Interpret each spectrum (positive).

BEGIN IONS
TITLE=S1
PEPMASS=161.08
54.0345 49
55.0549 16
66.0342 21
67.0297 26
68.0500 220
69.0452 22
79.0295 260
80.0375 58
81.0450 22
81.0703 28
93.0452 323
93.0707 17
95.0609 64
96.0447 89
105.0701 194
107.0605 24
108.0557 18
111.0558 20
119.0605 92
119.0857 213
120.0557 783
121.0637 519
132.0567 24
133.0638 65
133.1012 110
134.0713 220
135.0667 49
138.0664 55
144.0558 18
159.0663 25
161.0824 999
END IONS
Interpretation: Low-mass fragments fit 96.0447 C5H6NO+, 95.0609 C5H7N2+, 93.0452 C5H5N2+, 79.0295 C4H3N2+, 68.0500 C4H6N+. No formula scored well. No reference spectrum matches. Retention 546 s.

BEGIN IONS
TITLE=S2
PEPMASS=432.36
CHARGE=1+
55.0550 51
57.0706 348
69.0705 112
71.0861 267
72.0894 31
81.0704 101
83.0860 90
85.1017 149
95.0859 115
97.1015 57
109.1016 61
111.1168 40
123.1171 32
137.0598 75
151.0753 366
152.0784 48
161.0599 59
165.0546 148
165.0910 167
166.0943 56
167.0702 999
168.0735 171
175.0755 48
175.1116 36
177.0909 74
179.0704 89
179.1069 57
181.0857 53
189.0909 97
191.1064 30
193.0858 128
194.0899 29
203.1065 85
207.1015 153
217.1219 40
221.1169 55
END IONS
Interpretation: Low-mass fragments fit 109.1016 C8H13+, 97.1015 C7H13+, 95.0859 C7H11+, 85.1017 C6H13+, 83.0860 C6H11+, 81.0704 C6H9+, 71.0861 C5H11+. No formula scored well. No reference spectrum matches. Retention 546 s.

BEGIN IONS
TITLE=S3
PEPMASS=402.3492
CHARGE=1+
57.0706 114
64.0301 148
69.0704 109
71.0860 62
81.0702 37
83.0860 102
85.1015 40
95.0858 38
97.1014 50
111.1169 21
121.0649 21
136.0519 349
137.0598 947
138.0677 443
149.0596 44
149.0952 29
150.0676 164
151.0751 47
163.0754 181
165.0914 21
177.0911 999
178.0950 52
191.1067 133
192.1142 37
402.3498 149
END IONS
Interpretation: Low-mass fragments fit 83.0860 C6H11+, 71.0860 C5H11+, 69.0704 C5H9+. No formula scored well. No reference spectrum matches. Retention 546 s.

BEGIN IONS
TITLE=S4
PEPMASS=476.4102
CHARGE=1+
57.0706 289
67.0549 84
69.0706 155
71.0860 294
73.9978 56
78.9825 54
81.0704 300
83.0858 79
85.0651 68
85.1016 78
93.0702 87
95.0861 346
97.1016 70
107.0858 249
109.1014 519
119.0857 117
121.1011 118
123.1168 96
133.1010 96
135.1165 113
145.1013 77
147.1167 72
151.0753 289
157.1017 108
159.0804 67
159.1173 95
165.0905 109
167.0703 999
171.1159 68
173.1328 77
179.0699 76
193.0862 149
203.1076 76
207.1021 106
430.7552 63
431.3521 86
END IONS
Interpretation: Low-mass fragments fit 173.1328 C13H17+, 159.1173 C12H15+, 157.1017 C12H13+, 123.1168 C9H15+, 119.0857 C9H11+, 109.1014 C8H13+, 107.0858 C8H11+, 97.1016 C7H13+, 95.0861 C7H11+, 93.0702 C7H9+, 85.1016 C6H13+, 85.0651 C5H9O+, 83.0858 C6H11+, 81.0704 C6H9+, 71.0860 C5H11+. No formula scored well. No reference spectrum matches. Retention 547 s.

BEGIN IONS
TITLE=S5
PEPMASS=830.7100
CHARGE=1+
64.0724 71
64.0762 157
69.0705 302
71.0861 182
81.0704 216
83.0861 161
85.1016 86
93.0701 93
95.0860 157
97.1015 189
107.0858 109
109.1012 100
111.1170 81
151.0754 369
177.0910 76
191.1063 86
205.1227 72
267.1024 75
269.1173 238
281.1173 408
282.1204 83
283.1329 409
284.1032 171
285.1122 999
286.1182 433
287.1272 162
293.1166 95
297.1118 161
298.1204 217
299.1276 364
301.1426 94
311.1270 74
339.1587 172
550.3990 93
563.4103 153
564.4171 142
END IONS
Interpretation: Best ion formula, uncertain: C56H93O4+. The selected precursor is its M+1 isotope peak. Estimated probability 0.59. Retention 547 s.

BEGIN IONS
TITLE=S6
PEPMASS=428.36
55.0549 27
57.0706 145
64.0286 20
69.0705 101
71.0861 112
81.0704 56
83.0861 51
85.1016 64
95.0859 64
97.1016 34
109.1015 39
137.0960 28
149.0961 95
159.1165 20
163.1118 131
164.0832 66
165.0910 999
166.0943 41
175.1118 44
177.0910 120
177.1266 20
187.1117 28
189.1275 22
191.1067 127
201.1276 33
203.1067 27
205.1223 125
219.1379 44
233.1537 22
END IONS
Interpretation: Low-mass fragments fit 163.1118 C11H15O+, 149.0961 C10H13O+, 95.0859 C7H11+, 85.1016 C6H13+, 83.0861 C6H11+, 81.0704 C6H9+. No formula scored well. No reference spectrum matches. Retention 547 s.

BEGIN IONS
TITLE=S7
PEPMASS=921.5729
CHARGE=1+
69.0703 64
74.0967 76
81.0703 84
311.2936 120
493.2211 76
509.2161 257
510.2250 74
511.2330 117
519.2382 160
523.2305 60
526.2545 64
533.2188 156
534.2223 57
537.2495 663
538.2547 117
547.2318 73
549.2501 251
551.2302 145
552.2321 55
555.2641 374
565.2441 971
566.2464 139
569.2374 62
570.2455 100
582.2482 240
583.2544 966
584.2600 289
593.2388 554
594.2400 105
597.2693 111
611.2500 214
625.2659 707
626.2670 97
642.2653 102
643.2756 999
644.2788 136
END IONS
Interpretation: Low-mass fragments fit 81.0703 C6H9+, 74.0967 C4H12N+, 69.0703 C5H9+. No formula scored well. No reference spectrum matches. Retention 548 s.

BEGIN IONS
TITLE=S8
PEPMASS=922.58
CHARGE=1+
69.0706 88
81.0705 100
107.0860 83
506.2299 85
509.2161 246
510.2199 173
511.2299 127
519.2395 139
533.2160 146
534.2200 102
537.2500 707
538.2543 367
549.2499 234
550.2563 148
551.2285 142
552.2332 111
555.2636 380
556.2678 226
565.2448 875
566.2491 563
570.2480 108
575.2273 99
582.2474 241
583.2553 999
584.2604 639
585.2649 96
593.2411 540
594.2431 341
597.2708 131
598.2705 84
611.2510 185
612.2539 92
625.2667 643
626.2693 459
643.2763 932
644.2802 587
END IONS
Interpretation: Best ion formula, uncertain: C55H77N4O8+. The selected precursor is its M+1 isotope peak. Estimated probability 0.68. Retention 548 s.

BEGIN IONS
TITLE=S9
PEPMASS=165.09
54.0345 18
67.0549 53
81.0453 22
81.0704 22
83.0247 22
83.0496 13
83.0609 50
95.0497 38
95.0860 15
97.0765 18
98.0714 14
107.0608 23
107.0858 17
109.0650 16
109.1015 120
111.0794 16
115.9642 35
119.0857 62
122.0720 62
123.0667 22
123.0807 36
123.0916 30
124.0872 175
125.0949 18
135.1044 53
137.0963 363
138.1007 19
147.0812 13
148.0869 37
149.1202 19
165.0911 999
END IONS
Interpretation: Low-mass fragments fit 148.0869 C8H10N3+, 137.0963 C9H13O+, 124.0872 C6H10N3+, 123.0916 C7H11N2+, 123.0807 C8H11O+, 123.0667 C5H7N4+, 119.0857 C9H11+, 109.1015 C8H13+, 107.0608 C6H7N2+, 97.0765 C5H9N2+, 95.0497 C6H7O+, 81.0704 C6H9+. No formula scored well. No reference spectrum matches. Retention 548 s.

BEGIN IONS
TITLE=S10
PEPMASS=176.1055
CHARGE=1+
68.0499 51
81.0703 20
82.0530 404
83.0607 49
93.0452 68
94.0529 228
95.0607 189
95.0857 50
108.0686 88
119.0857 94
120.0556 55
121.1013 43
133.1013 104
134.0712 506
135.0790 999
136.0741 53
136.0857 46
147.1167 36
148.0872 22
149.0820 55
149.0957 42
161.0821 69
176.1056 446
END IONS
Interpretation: Low-mass fragments fit 161.0821 C8H9N4+, 149.0820 C7H9N4+, 134.0712 C7H8N3+, 120.0556 C6H6N3+, 119.0857 C9H11+, 95.0857 C7H11+, 68.0499 C4H6N+. No formula scored well. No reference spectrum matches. Retention 548 s.

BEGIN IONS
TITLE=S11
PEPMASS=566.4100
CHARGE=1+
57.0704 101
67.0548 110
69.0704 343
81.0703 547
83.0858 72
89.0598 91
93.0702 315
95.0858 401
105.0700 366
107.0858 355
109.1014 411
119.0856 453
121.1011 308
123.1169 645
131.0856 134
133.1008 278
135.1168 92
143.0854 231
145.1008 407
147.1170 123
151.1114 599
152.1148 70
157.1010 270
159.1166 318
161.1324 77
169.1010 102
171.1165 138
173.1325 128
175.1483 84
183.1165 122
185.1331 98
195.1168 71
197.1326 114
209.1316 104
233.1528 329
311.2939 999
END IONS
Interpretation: Low-mass fragments fit 173.1325 C13H17+, 169.1010 C13H13+, 161.1324 C12H17+, 159.1166 C12H15+, 157.1010 C12H13+, 143.0854 C11H11+, 131.0856 C10H11+, 123.1169 C9H15+, 119.0856 C9H11+, 109.1014 C8H13+, 107.0858 C8H11+, 105.0700 C8H9+, 95.0858 C7H11+, 93.0702 C7H9+, 89.0598 C4H9O2+, 83.0858 C6H11+, 81.0703 C6H9+, 69.0704 C5H9+, 67.0548 C5H7+, 57.0704 C4H9+. No formula scored well. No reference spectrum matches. Retention 549 s.

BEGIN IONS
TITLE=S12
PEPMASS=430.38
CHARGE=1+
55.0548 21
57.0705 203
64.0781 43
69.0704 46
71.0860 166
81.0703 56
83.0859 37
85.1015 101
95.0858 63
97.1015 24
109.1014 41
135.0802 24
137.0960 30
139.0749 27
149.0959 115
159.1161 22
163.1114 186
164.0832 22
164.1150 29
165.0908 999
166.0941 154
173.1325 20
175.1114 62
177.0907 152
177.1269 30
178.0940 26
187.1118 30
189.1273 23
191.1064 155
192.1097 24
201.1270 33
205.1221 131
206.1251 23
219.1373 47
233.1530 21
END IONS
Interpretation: Low-mass fragments fit 149.0959 C10H13O+, 95.0858 C7H11+, 85.1015 C6H13+, 81.0703 C6H9+, 71.0860 C5H11+. No formula scored well. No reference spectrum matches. Retention 549 s.

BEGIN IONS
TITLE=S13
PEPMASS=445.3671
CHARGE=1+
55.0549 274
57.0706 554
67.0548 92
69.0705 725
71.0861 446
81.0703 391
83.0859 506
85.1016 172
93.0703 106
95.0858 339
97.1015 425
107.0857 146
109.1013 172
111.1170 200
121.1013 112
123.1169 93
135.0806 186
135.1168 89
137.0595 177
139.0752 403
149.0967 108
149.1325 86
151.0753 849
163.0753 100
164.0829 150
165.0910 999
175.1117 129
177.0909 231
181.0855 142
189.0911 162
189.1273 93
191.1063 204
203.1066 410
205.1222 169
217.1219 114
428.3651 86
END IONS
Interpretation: Low-mass fragments fit 149.1325 C11H17+, 149.0967 C10H13O+, 135.0806 C9H11O+, 123.1169 C9H15+, 111.1170 C8H15+, 109.1013 C8H13+, 107.0857 C8H11+, 97.1015 C7H13+, 95.0858 C7H11+, 93.0703 C7H9+, 85.1016 C6H13+, 83.0859 C6H11+, 81.0703 C6H9+, 71.0861 C5H11+, 67.0548 C5H7+. No formula scored well. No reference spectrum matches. Retention 550 s.

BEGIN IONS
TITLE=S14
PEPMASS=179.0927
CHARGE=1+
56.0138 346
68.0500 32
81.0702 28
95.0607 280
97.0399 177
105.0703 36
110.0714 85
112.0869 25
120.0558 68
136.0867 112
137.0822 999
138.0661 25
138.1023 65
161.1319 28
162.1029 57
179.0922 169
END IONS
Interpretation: Low-mass fragments fit 137.0822 C6H9N4+, 136.0867 C7H10N3+, 120.0558 C6H6N3+, 110.0714 C5H8N3+, 97.0399 C4H5N2O+, 95.0607 C5H7N2+. No formula scored well. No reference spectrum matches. Retention 551 s.

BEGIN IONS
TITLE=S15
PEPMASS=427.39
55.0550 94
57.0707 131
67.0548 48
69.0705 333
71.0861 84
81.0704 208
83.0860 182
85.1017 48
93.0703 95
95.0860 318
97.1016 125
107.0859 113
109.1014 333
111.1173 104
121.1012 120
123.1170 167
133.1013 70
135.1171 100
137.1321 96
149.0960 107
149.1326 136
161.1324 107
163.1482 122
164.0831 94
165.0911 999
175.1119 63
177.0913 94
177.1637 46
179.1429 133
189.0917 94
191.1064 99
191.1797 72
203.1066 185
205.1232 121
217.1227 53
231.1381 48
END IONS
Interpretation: Low-mass fragments fit 165.0911 C10H13O2+, 163.1482 C12H19+, 161.1324 C12H17+, 149.1326 C11H17+, 149.0960 C10H13O+, 123.1170 C9H15+, 111.1173 C8H15+, 109.1014 C8H13+, 107.0859 C8H11+, 97.1016 C7H13+, 95.0860 C7H11+, 93.0703 C7H9+, 83.0860 C6H11+, 81.0704 C6H9+. No formula scored well. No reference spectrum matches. Retention 552 s.

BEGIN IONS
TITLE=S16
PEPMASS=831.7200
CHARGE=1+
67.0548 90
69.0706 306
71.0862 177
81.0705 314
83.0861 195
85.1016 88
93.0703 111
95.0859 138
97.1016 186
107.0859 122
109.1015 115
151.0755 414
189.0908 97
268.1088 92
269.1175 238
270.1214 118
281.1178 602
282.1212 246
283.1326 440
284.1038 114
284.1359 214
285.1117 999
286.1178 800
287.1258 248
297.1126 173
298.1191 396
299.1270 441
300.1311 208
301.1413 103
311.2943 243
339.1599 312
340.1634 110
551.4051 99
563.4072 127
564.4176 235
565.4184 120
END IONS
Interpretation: Low-mass fragments fit 151.0755 C9H11O2+, 109.1015 C8H13+, 107.0859 C8H11+, 97.1016 C7H13+, 95.0859 C7H11+, 93.0703 C7H9+, 85.1016 C6H13+, 83.0861 C6H11+. No formula scored well. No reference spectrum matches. Retention 552 s.

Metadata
Source: Euphorbiaceae
MS platform: Q-Exactive Plus
Preparation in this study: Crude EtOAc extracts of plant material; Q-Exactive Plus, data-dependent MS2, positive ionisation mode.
Setting: New Caledonia
Method: Q-Exactive Plus, ddMS2, positive mode
Extract: ethyl acetate
Material: plant crude extract
Title: New Caledonian Euphorbiaceae part1
Accession: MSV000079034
